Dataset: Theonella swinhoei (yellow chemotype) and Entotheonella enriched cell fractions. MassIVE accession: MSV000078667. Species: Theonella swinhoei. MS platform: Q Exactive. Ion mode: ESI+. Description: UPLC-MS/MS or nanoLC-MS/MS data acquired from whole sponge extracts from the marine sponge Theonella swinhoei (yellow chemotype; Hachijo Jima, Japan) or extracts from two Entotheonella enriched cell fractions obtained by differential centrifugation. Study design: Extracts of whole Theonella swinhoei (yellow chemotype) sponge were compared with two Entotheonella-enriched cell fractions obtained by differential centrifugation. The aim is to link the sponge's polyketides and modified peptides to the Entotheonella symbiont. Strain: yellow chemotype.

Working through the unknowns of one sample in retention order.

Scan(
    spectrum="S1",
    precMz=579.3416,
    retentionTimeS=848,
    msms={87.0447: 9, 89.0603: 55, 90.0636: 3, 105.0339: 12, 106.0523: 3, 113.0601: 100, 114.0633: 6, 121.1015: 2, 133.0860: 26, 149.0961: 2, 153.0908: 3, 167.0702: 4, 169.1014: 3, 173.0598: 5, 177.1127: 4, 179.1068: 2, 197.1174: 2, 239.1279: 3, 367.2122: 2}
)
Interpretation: Low-mass fragments fit 89.0603 C4H9O2+, 87.0447 C4H7O2+. Possible markers: 89.0603 (polyethylene glycol unit). Formula: undetermined. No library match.

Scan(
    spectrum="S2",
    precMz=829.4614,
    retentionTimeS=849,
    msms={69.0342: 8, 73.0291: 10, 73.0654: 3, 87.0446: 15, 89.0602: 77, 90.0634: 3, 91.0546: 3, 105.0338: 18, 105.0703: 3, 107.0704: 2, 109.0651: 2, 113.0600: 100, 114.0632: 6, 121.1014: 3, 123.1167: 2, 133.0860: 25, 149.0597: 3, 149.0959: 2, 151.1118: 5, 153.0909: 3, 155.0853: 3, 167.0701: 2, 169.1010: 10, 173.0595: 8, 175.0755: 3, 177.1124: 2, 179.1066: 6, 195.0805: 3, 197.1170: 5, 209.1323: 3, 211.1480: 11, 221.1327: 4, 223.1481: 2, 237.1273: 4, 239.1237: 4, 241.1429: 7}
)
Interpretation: Low-mass fragments fit 89.0602 C4H9O2+, 87.0446 C4H7O2+, 73.0291 C3H5O2+. Possible markers: 89.0602 (polyethylene glycol unit). Formula: undetermined. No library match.

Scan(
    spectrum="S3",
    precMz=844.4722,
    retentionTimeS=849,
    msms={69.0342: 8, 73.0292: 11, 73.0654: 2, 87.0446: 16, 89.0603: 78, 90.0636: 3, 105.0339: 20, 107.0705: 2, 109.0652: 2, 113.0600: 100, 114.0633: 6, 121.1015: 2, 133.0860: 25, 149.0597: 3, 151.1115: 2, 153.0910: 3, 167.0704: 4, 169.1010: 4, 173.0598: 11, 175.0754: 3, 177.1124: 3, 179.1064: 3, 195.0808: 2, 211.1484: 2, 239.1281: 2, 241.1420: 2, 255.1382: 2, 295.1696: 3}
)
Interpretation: Low-mass fragments fit 89.0603 C4H9O2+, 87.0446 C4H7O2+, 73.0292 C3H5O2+. Possible markers: 89.0603 (polyethylene glycol unit). Formula: undetermined. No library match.

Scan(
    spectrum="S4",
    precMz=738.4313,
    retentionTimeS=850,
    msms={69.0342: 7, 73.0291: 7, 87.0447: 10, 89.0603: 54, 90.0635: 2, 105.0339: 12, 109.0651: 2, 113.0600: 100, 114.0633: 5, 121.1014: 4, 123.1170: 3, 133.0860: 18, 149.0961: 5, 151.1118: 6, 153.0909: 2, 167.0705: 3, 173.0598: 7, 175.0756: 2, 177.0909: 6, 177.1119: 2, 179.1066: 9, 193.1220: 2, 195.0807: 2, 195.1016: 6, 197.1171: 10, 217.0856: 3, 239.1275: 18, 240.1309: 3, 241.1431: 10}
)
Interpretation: Low-mass fragments fit 89.0603 C4H9O2+, 87.0447 C4H7O2+, 73.0291 C3H5O2+. Possible markers: 89.0603 (polyethylene glycol unit). Tentative formulas, best first: C35H64NO15+ 0.11. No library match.

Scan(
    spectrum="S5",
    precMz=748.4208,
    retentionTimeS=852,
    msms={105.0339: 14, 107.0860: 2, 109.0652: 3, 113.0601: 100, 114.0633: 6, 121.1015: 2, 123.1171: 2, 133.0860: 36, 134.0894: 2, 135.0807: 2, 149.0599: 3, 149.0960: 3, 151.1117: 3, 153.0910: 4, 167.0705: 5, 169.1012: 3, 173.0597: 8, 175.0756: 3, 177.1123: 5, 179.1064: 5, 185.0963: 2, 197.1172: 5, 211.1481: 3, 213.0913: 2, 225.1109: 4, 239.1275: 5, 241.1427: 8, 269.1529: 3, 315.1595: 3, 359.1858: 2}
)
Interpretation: Tentative formulas, best first: C47H58NO7+ 0.10. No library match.

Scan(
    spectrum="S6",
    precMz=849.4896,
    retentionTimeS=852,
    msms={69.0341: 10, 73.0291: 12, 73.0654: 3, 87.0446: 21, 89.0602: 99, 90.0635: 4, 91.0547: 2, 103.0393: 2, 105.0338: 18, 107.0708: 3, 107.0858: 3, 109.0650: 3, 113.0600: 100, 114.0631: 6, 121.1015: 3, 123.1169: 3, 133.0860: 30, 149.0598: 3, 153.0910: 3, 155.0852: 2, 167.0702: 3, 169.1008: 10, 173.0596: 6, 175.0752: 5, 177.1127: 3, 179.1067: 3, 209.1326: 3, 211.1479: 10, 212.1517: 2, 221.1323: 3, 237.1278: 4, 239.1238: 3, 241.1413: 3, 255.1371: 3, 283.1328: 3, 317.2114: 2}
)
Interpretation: Low-mass fragments fit 89.0602 C4H9O2+, 87.0446 C4H7O2+, 73.0291 C3H5O2+. Possible markers: 89.0602 (polyethylene glycol unit). Formula: undetermined. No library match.

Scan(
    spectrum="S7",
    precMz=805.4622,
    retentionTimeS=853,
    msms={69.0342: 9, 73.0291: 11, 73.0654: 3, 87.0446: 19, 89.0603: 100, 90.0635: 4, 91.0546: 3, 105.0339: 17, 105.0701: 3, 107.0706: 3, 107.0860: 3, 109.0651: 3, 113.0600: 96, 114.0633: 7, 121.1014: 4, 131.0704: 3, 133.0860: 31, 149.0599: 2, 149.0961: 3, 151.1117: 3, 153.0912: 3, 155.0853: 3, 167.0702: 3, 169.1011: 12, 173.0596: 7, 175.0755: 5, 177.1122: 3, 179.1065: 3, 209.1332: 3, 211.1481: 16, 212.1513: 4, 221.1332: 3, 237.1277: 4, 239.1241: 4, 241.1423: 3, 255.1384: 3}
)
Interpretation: Low-mass fragments fit 89.0603 C4H9O2+, 87.0446 C4H7O2+, 73.0291 C3H5O2+. Possible markers: 89.0603 (polyethylene glycol unit). Formula: undetermined. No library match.

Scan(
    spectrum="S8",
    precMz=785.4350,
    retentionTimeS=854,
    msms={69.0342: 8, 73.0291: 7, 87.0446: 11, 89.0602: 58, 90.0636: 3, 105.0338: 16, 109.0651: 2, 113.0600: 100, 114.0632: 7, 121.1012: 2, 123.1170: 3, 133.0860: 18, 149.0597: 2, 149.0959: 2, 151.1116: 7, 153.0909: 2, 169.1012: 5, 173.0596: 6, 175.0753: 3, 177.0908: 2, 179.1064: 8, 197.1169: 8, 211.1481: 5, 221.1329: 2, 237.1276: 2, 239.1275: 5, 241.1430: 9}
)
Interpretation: Low-mass fragments fit 89.0602 C4H9O2+, 87.0446 C4H7O2+, 73.0291 C3H5O2+. Possible markers: 89.0602 (polyethylene glycol unit). Formula: undetermined. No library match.

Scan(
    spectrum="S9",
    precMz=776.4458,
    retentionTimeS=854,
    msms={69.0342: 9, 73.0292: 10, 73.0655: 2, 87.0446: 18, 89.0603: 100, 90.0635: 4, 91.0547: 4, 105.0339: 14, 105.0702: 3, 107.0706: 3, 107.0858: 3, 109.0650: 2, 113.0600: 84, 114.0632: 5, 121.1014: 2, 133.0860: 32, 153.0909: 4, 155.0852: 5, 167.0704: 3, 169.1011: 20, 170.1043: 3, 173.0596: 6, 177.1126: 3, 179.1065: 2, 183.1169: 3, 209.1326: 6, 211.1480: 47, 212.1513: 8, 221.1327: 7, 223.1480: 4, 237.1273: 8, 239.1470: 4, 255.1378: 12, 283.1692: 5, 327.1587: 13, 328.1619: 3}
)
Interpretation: Low-mass fragments fit 89.0603 C4H9O2+, 87.0446 C4H7O2+, 73.0292 C3H5O2+. Possible markers: 89.0603 (polyethylene glycol unit). Formula: undetermined. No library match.

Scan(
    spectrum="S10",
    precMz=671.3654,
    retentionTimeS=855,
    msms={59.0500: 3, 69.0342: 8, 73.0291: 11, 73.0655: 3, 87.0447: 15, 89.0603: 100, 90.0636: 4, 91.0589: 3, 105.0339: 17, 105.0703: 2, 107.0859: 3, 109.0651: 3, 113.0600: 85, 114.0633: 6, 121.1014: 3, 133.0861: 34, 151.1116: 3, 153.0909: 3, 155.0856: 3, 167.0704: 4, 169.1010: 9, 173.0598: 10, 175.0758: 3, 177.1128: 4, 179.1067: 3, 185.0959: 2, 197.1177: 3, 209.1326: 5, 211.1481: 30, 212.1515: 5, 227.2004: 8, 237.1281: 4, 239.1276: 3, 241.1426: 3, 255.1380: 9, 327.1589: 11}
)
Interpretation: Tentative composition C34H55O13+. Another ion of the same compound would help confirm this. Confidence 0.81.
Fragment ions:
m/z 69.0342 C4H5O+
m/z 73.0291 C3H5O2+
m/z 87.0447 C4H7O2+
m/z 89.0603 C4H9O2+
m/z 105.0339 C7H5O+
m/z 113.0600 C6H9O2+
m/z 167.0704 C9H11O3+
m/z 169.1010 C13H13+
m/z 209.1326 C16H17+
m/z 211.1481 C16H19+
m/z 227.2004 C14H27O2+
m/z 255.1380 C17H19O2+
m/z 327.1589 C20H23O4+

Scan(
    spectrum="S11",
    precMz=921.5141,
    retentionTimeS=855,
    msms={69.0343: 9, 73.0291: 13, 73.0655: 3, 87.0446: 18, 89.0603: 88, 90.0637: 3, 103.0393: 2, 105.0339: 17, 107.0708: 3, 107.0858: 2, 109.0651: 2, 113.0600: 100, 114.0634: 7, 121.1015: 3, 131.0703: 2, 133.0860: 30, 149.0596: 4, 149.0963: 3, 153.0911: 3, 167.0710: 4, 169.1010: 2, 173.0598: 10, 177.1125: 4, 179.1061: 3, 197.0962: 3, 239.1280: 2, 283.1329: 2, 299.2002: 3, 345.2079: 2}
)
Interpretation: Low-mass fragments fit 89.0603 C4H9O2+, 87.0446 C4H7O2+, 73.0291 C3H5O2+. Possible markers: 89.0603 (polyethylene glycol unit). Formula: undetermined. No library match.

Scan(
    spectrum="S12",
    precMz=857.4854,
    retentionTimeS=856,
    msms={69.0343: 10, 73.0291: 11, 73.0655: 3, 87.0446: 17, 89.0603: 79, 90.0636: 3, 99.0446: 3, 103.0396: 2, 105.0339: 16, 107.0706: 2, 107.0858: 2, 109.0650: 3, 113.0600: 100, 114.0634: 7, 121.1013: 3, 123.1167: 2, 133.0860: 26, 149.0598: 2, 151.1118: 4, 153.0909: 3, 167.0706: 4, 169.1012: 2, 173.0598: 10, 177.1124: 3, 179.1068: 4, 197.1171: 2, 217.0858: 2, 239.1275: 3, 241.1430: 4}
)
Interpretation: Low-mass fragments fit 89.0603 C4H9O2+, 87.0446 C4H7O2+, 73.0291 C3H5O2+. Possible markers: 89.0603 (polyethylene glycol unit). Formula: undetermined. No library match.

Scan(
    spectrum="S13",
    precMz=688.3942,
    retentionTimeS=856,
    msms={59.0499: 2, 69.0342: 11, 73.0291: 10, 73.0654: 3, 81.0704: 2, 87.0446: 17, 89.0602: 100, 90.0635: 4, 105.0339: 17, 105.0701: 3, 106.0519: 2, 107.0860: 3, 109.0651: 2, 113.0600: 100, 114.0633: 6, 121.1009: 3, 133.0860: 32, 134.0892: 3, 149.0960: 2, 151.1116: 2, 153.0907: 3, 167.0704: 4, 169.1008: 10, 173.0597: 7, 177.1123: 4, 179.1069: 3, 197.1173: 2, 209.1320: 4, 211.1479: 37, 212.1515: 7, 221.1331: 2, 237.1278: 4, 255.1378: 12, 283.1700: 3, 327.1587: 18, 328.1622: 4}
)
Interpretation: Low-mass fragments fit 89.0602 C4H9O2+, 87.0446 C4H7O2+, 73.0291 C3H5O2+. Possible markers: 89.0602 (polyethylene glycol unit). Tentative formulas, best first: C34H58NO13+ 0.09. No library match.

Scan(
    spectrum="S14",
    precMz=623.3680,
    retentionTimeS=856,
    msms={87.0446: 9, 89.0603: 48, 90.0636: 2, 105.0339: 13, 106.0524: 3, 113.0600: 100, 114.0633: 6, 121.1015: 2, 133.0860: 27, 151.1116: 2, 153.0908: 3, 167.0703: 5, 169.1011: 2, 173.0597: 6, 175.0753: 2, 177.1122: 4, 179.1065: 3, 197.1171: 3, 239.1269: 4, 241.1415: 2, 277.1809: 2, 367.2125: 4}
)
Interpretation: Low-mass fragments fit 89.0603 C4H9O2+, 87.0446 C4H7O2+. Possible markers: 89.0603 (polyethylene glycol unit). Formula: undetermined. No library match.

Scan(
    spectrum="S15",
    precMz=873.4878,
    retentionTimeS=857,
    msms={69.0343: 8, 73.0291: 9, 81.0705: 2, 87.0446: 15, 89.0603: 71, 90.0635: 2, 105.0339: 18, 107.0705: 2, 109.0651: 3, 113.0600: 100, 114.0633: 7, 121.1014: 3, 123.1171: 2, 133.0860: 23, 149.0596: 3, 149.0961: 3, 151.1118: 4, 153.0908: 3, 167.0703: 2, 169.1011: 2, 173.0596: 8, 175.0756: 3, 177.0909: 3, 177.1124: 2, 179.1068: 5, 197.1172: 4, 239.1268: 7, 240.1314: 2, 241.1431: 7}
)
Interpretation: Low-mass fragments fit 89.0603 C4H9O2+, 87.0446 C4H7O2+, 73.0291 C3H5O2+. Possible markers: 89.0603 (polyethylene glycol unit). Formula: undetermined. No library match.

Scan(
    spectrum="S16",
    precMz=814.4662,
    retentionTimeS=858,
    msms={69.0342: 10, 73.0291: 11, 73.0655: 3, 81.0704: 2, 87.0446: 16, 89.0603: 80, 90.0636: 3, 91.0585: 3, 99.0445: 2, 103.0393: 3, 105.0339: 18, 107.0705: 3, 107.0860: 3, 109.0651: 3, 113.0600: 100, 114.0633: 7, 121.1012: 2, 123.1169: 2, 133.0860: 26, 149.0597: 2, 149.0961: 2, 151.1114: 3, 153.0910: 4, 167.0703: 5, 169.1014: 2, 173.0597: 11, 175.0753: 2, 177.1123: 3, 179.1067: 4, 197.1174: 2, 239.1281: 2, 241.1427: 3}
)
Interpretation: Low-mass fragments fit 89.0603 C4H9O2+, 87.0446 C4H7O2+, 73.0291 C3H5O2+. Possible markers: 89.0603 (polyethylene glycol unit). Formula: undetermined. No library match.
